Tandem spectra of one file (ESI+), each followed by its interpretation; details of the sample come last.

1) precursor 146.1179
87.0444 <100> [C4H7O2+ loss of C3H9N]
146.1173 <33> [C7H16NO2+ precursor]
86.0968 <12> [C5H12N+ loss of C2H4O2]
133.0350 <10>
105.0336 <8>
88.0460 <8>
103.0254 <7>
121.0367 <6>
131.0204 <5>
84.0814 <5> [C5H10N+ loss of C2H6O2]
137.0323 <5>
103.0060 <4>
82.0667 <4> [C5H8N+ loss of C2H8O2]
100.0777 <4>
138.0284 <4>
Result: The ion is C7H16NO2+. This scan alone may not settle the call. Observed at 16 s.

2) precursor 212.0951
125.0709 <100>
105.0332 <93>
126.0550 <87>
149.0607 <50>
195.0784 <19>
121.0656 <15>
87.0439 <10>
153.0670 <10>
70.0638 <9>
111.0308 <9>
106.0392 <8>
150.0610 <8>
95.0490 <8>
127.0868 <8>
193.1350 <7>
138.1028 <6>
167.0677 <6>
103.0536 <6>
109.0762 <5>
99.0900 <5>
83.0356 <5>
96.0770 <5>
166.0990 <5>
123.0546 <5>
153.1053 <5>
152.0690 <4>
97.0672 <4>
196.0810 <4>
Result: By mass alone: 109.0762 C6H9N2+, 70.0638 C4H8N+. Observed at 26 s.

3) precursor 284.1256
121.0648 <100> [C8H9O+]
266.1403 <28>
116.0708 <26> [C5H10NO2+]
84.0449 <15> [C4H6NO+]
129.1028 <13> [C6H13N2O+]
173.0926 <12> [C7H13N2O3+]
84.0807 <11> [C5H10N+]
146.0811 <9> [C6H12NO3+]
141.0678 <9>
185.1300 <6> [C9H17N2O2+ loss of C3HNO3]
158.1169 <6> [C8H16NO2+]
70.0650 <6> [C4H8N+]
195.1109 <5>
122.0694 <5>
103.0536 <5> [C8H7+]
267.1465 <4>
91.0541 <4>
93.0699 <4>
265.0514 <3>
128.0685 <3>
150.0905 <3>
96.0436 <3>
105.0334 <2>
209.0934 <2>
111.0910 <2>
227.1039 <2>
Result: Best ion formula, uncertain: C12H18N3O5+. This scan alone may not settle the call. Observed at 34 s.
Ranked candidates: O=C1CCC(C(=O)NCC(=O)N2CCCC2C(=O)O)N1 as [M+H]+: 29%; Cyclopetide 2, O=C(O)CCC1N=C(O)C2CCCN2C(=O)CN=C1O as [M+H]+: 5%; Glu-Gly-Pro, NC(CCC(=O)O)C(=O)NCC(=O)N1CCCC1C(=O)O as [M+H-H2O]+: 3%; other: 63%

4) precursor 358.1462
167.0830 <100> [C8H11N2O2+]
116.0707 <64> [C5H10NO2+]
163.0775 <60>
105.0343 <34> [C7H5O+]
104.0533 <10> [C4H10NS+]
168.0838 <9>
70.0660 <7> [C4H8N+]
84.0451 <6> [C4H6NO+]
117.0751 <6>
122.0601 <6> [C7H8NO+]
86.0991 <4>
149.0600 <4> [C9H9O2+]
193.1341 <4>
215.0878 <4>
146.1188 <4>
195.0779 <4>
213.1261 <3>
217.1352 <3>
163.0418 <3>
164.0819 <3>
355.2874 <3>
263.0811 <3>
Result: Best ion formula, uncertain: C15H24N3O5S+. Observed at 166 s.
Ranked candidates: CSCCC(NC(=O)C1CCC(=O)N1)C(=O)N1CCCC1C(=O)O as [M+H]+ (in silico): 12%; Glu-Met-Pro, CSCCC(NC(=O)C(N)CCC(=O)O)C(=O)N1CCCC1C(=O)O as [M+H-H2O]+: 7%; other: 81%

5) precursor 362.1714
163.0771 <100> [C10H11O2+]
105.0344 <78> [C7H5O+]
249.0880 <38>
362.1705 <33> [C16H25N3NaO5+ precursor]
163.0499 <11> [C8H7N2O2+]
213.1245 <10>
164.0812 <10>
120.0813 <10> [C8H10N+]
149.0992 <9>
106.0344 <8>
116.0704 <8> [C5H10NO2+]
175.1202 <8> [C9H16N2Na+]
229.1235 <6> [C15H17O2+]
70.0637 <6>
152.0545 <5> [C4H10NO5+]
285.0639 <5>
Result: Best ion formula, uncertain: C16H25N3NaO5+. Another ion of the same compound would help confirm this. Observed at 177 s.

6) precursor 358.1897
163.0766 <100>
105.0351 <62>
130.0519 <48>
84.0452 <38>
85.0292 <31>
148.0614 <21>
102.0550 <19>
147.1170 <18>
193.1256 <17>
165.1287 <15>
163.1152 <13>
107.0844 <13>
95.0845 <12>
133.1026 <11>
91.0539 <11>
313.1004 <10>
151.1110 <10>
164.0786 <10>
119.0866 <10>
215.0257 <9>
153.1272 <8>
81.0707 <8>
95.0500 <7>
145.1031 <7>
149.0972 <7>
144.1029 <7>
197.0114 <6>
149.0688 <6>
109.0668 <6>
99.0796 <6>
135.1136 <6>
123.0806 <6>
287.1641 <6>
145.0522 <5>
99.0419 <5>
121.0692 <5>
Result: By mass alone: 119.0866 C9H11+, 102.0550 C4H8NO2+, 85.0292 C4H5O2+, 84.0452 C4H6NO+, 81.0707 C6H9+. Observed at 276 s.

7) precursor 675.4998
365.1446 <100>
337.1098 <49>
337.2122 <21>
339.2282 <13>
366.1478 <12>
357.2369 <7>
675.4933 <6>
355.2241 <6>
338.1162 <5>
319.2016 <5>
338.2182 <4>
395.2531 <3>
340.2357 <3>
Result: Tentative formulas, best first: C37H72O8P+, score 0.41. Observed at 486 s.

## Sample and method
Sample origin: Homo sapiens
Acquired on: maXis
Preparation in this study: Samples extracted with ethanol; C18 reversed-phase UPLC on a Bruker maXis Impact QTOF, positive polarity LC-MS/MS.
Clinical group: healthy late preterm infant
Method: C18 RP-UPLC maXis Impact positive mode
Material: feces
Tags: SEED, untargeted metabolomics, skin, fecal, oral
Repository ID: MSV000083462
